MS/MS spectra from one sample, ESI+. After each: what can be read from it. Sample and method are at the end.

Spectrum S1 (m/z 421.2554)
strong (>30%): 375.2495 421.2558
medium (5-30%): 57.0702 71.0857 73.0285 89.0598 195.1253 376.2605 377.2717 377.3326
Neutral losses: CH2O2 to 375.2495. No confident formula. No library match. Retention 5.6 min.

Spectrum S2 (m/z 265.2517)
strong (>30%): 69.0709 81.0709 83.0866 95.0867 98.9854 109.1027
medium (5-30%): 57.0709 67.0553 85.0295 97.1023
Fragment formulas: 95.0867 C7H11+, 81.0709 C6H9+, 69.0709 C5H9+. Ion formula C18H33O+; adduct and structure open. Retention 5.6 min.

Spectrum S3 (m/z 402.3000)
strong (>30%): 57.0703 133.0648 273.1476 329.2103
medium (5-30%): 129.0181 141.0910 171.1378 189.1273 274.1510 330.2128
Best ion formula, uncertain: C23H41NNaO3+. This ion alone may not settle the call. Retention 5.6 min.

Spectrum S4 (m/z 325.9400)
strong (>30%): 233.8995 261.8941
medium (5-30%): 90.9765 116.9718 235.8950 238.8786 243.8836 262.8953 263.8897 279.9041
Reads as inorganic or metal-containing ion. Retention 5.6 min.

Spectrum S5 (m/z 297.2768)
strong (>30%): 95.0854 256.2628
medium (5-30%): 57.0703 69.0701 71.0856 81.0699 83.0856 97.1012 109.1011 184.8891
Ion C19H37O2+, likely [M+H]+ of C19H36O2; structure open. Retention 5.6 min.

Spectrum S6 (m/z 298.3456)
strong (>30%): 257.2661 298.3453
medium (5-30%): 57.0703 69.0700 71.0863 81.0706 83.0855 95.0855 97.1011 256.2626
Best ion formula, uncertain: C20H44N+. This spectrum alone may not be enough to confirm it. Retention 5.6 min.

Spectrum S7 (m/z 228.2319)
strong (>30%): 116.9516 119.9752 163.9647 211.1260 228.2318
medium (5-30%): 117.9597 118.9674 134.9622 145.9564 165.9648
Ion C14H30NO+, likely [M+H]+ of C14H29NO; structure open. Much of the strong signal is not assigned to this ion. Retention 5.6 min.

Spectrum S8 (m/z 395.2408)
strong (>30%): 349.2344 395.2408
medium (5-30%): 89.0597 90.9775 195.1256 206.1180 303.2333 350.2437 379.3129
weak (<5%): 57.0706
Neutral losses: CH2O2 to 349.2344. Best ion formula, uncertain: C20H36NaO6+. Retention 5.6 min.

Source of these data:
MS platform: Q Exactive
Run type: blank
Method: C18 RP-UHPLC, positive mode, Q Exactive
Data set: ONR HumanStudy
Keywords: Sleep
